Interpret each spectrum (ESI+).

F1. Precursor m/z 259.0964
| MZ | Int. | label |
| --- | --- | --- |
| 259.0963 | 100 | C15H15O4+ (precursor) |
| 229.0496 | 31 | C13H9O4+ (loss of C2H6) |
| 227.0690 | 14 | C14H11O3+ (loss of CH4O) |
| 202.0620 | 8 |  |
| 187.0408 | 7 |  |
| 217.0510 | 7 | C12H9O4+ (loss of C3H6) |
| 243.0659 | 7 | C14H11O4+ (loss of CH4) |
| 213.0608 | 7 |  |
| 228.0755 | 7 |  |
| 189.0522 | 6 |  |
| 230.0628 | 5 |  |
| 90.9749 | 4 |  |
| 252.9090 | 4 |  |
| 185.0586 | 4 | C12H9O2+ (loss of C3H6O2) |
| 235.9078 | 4 |  |
| 201.0069 | 4 |  |
| 226.0560 | 3 |  |
| 145.9838 | 3 |  |
| 150.0576 | 3 |  |
| 197.0610 | 3 | C13H9O2+ (loss of C2H6O2) |
| 205.0489 | 3 | C11H9O4+ (loss of C4H6) |
| 230.0453 | 3 |  |
| 244.0630 | 3 |  |
| 202.0311 | 3 |  |
| 237.8967 | 3 |  |
| 243.0961 | 3 |  |
| 232.1486 | 3 |  |
| 252.9562 | 3 |  |
| 161.0619 | 2 |  |
| 199.8711 | 2 |  |
| 205.8815 | 2 |  |
| 206.0520 | 2 |  |
| 196.0757 | 2 |  |
| 253.9104 | 2 |  |
| 171.0802 | 2 | C12H11O+ (loss of C3H4O3) |
| 201.0464 | 2 |  |
ID: Likely formula C15H14O4 ([M+H]+, ion C15H15O4+). Eluted at 675 s.
Possible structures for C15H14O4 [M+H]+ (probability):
- Alloxanthoxyletin, COc1cc2oc(=O)ccc2c2c1C=CC(C)(C)O2 (8%)
- Xanthoxyletin, COc1c2c(cc3oc(=O)ccc13)OC(C)(C)C=C2 (8%)
- 5-Methoxyseselin, COc1cc2c(c3oc(=O)ccc13)C=CC(C)(C)O2 (4%)
- 5-methoxy-2,2-dimethylpyrano[3,2-g]chromen-6-one, COc1c2c(cc3occc(=O)c13)OC(C)(C)C=C2 (in silico) (3%)
- not listed (77%)

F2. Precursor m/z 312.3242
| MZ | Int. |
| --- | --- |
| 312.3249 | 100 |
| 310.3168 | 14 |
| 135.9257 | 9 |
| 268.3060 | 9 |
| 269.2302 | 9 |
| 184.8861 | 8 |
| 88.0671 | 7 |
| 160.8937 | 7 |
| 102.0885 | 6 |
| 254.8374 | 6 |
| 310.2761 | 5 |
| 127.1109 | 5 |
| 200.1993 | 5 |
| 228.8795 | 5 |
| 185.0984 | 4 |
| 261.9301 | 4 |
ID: Best ion formula, uncertain: C20H42NO+. A better scan would help confirm this. Eluted at 677 s.

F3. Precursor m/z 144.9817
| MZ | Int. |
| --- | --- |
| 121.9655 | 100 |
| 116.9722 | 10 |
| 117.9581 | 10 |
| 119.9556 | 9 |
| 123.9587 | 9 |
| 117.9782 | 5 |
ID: Likely inorganic or metal-containing ion. Eluted at 679 s.

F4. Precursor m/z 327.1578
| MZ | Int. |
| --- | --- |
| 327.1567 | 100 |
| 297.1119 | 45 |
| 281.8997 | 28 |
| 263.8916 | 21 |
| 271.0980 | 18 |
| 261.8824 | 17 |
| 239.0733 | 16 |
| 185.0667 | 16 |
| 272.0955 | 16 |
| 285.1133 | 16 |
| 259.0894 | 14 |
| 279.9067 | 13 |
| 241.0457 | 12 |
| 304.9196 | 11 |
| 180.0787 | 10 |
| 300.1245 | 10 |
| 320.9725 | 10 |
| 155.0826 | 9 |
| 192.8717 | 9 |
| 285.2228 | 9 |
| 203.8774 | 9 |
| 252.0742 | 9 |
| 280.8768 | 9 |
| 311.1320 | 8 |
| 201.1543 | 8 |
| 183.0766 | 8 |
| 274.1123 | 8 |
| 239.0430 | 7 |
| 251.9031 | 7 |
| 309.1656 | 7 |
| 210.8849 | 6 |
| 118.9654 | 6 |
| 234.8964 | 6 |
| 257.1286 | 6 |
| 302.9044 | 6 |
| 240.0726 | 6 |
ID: Best ion formula, uncertain: C20H23O4+. Eluted at 681 s.

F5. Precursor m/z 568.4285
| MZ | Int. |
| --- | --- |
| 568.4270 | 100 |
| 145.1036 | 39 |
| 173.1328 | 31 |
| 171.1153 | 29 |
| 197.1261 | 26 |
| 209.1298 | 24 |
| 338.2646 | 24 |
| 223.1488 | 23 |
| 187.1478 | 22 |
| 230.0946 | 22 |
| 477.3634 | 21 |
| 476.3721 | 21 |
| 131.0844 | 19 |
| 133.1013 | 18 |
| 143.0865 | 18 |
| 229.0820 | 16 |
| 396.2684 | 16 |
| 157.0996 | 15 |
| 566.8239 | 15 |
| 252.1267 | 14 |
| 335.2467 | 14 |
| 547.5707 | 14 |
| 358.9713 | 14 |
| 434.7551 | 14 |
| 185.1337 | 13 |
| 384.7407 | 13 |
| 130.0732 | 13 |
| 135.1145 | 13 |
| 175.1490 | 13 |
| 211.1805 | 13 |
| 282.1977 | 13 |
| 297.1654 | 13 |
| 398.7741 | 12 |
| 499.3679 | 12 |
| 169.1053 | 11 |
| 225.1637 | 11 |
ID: Losses from the precursor: C3H9NO2 to 477.3634. By mass alone: 173.1328 C13H17+, 143.0865 C11H11+, 133.1013 C10H13+. Formula: undetermined. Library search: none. Eluted at 682 s.

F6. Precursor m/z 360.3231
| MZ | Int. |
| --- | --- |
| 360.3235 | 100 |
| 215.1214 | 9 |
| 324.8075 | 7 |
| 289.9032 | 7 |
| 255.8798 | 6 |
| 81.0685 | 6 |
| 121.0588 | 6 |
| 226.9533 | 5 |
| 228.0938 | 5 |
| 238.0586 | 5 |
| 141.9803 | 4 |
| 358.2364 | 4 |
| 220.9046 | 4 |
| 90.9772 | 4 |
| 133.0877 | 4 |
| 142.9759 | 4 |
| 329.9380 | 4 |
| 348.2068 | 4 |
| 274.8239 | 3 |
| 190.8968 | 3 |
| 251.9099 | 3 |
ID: The ion is C22H43NNaO+. Another ion of the same compound would help confirm this. Eluted at 683 s.

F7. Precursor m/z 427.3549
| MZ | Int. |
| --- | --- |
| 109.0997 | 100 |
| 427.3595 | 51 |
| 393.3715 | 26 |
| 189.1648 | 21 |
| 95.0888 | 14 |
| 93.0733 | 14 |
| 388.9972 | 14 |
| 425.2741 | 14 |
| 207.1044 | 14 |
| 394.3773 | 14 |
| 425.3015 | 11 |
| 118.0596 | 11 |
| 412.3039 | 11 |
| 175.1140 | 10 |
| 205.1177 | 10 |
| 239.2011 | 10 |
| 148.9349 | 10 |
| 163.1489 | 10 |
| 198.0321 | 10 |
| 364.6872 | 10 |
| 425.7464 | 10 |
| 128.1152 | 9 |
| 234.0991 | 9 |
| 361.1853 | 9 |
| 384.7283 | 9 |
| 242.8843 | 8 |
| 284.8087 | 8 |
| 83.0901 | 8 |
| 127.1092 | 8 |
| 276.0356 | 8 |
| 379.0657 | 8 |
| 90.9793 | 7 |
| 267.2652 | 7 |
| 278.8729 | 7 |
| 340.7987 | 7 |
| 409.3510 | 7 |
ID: The ion is C29H47O2+. A better scan would help confirm this. Eluted at 685 s.

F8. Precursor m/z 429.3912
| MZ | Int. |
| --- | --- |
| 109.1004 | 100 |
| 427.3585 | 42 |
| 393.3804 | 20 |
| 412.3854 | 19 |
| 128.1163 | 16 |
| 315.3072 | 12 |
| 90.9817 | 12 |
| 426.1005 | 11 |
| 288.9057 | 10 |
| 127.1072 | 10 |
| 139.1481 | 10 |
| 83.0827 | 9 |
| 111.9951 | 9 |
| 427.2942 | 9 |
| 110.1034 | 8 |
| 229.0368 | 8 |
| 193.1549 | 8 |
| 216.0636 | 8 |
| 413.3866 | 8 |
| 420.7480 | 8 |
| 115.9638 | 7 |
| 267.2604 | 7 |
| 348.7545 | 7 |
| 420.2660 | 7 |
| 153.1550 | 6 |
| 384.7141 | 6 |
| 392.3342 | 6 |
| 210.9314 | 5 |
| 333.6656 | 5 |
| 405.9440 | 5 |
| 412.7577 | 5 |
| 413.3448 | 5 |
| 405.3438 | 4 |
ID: Best ion formula, uncertain: C26H53O4+. A better scan would help confirm this. Eluted at 686 s.

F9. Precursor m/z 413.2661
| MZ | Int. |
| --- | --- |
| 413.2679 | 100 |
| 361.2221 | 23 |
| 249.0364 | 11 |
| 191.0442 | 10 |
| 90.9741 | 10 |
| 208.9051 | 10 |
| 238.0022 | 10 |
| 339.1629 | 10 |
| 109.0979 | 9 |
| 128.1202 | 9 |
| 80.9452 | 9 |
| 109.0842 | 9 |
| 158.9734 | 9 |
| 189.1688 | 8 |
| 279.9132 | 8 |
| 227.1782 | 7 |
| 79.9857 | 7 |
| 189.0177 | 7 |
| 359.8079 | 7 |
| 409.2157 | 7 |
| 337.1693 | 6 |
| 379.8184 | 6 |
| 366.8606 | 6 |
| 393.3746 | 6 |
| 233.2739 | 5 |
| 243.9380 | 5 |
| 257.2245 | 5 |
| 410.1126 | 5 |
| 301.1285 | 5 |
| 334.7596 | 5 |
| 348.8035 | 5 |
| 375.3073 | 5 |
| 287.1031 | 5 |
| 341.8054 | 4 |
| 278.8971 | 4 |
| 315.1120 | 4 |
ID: Best ion formula, uncertain: C24H38NaO4+. A better scan would help confirm this. Eluted at 687 s.

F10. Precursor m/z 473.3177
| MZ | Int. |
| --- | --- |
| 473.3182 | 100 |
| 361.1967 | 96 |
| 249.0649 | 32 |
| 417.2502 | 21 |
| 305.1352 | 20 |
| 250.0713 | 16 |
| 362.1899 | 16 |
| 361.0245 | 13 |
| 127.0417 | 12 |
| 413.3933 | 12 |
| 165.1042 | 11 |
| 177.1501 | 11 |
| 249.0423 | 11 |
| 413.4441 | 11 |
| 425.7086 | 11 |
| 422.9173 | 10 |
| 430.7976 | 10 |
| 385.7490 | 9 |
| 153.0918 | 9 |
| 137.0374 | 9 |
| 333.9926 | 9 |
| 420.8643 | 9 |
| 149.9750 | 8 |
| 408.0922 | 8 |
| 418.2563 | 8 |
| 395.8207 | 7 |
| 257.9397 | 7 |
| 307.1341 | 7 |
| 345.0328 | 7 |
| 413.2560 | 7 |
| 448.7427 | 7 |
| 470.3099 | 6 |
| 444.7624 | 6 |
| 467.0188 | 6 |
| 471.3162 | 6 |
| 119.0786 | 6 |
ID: The ion is C29H46O3P+. A better scan would help confirm this. Some main peaks are unassigned, so the spectrum may be mixed. Eluted at 689 s.

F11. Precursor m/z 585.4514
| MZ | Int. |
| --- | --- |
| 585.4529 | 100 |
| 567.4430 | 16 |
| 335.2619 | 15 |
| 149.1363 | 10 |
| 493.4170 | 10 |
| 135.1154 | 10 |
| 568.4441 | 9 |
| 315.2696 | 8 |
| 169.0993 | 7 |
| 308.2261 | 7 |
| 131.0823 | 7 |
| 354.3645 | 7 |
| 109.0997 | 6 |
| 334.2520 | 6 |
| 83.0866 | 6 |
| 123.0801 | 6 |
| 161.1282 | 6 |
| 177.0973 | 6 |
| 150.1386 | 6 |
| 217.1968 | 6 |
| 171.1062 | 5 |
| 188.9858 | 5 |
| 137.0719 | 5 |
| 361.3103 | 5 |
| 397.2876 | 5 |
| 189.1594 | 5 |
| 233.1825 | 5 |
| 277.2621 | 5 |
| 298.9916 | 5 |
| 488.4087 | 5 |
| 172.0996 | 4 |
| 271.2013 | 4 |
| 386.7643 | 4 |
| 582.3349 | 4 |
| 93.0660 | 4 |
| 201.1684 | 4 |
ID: Best ion formula, uncertain: C37H61O5+. A better scan would help confirm this. Eluted at 691 s.

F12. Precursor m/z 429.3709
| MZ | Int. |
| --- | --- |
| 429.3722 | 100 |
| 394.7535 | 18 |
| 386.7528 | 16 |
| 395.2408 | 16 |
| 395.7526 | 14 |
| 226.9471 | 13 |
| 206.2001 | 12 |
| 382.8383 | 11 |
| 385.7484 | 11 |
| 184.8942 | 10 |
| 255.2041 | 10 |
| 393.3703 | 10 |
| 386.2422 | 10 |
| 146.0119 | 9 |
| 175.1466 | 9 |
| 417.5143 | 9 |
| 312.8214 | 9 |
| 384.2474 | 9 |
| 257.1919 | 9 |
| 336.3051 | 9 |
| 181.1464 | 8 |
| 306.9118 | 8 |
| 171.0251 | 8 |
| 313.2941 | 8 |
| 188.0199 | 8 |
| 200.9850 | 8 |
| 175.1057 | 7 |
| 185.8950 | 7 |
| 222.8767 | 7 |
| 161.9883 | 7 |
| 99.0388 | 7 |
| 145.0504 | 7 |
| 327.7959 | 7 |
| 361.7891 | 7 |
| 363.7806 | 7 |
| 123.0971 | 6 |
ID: Best ion formula, uncertain: C29H49O2+. A better scan would help confirm this. Eluted at 699 s.

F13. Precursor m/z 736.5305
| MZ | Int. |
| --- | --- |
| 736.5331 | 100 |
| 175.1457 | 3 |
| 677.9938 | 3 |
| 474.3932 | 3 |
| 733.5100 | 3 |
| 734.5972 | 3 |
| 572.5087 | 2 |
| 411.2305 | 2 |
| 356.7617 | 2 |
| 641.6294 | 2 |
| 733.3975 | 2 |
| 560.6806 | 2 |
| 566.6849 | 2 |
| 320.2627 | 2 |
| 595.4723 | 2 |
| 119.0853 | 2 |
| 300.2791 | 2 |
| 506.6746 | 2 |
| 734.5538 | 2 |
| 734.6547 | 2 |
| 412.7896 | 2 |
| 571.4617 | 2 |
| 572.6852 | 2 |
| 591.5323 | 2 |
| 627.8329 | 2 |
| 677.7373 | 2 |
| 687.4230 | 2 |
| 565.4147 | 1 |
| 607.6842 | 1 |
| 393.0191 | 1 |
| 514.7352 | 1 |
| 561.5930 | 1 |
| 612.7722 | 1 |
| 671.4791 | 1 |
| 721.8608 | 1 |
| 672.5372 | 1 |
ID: Best ion formula, uncertain: C40H75NNaO9+. A better scan would help confirm this. Eluted at 702 s.

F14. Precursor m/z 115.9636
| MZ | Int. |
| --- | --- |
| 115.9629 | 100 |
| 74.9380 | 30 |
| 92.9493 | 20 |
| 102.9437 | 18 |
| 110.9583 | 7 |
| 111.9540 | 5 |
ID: Likely inorganic or metal-containing ion. Eluted at 703 s.

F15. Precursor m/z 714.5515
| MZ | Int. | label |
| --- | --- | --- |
| 262.2521 | 100 | C18H32N+ |
| 696.5418 | 57 | C40H74NO8+ (loss of H2O) |
| 534.4897 | 45 | C34H64NO3+ (loss of C6H12O6) |
| 516.4799 | 29 | C34H62NO2+ (loss of C6H14O7) |
| 263.2531 | 14 |  |
| 697.5519 | 11 |  |
| 250.2531 | 9 | C17H32N+ |
| 535.4973 | 9 |  |
| 272.2609 | 9 |  |
| 280.2609 | 7 | C18H34NO+ |
| 552.4939 | 7 | C34H66NO4+ (loss of C6H10O5) |
| 233.2178 | 6 |  |
| 245.2243 | 6 | C18H29+ |
| 517.4831 | 6 |  |
| 107.0865 | 5 | C8H11+ |
| 518.4982 | 5 |  |
| 698.5513 | 5 |  |
| 591.5043 | 5 |  |
| 234.2308 | 4 |  |
| 504.4769 | 4 | C33H62NO2+ |
| 190.9007 | 4 |  |
| 246.2275 | 4 |  |
| 264.2628 | 4 |  |
| 712.4471 | 4 |  |
| 355.9999 | 4 |  |
| 254.2448 | 3 |  |
| 106.8854 | 3 |  |
| 536.4855 | 3 |  |
| 664.9877 | 3 |  |
ID: Tentatively the lipid HexCer 34:2;O3 (C40H75NO9, [M+H]+). Eluted at 703 s.

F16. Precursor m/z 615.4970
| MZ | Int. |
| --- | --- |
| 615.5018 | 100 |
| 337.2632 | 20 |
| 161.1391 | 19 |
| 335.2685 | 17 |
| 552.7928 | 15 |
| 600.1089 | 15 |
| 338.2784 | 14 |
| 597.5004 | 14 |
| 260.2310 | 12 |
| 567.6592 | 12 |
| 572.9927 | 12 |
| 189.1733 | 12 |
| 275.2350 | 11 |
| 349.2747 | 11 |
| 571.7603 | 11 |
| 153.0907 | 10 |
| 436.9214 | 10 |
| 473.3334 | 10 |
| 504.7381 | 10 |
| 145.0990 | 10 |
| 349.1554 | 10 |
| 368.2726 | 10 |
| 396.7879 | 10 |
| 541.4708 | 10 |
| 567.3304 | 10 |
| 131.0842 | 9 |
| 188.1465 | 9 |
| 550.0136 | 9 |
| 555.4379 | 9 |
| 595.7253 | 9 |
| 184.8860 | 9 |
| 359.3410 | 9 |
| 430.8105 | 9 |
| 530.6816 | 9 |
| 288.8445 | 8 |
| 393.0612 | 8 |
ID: The ion is C39H67O5+. A better scan would help confirm this. Some main peaks are unassigned, so the spectrum may be mixed. Eluted at 703 s.

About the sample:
Source: Citrus sinensis
MS platform: maXis 4G
Study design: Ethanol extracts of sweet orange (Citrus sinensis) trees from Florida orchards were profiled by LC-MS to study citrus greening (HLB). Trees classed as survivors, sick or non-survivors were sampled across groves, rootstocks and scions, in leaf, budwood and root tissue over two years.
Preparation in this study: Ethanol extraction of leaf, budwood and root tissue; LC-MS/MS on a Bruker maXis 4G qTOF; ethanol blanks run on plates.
Extract: ethanol
Strain: Hamlin scion
Genotype: rootstock Swingle
Setting: orchard grove
Health: Sick
Material: Budwood
Disease rating: 3.5
Data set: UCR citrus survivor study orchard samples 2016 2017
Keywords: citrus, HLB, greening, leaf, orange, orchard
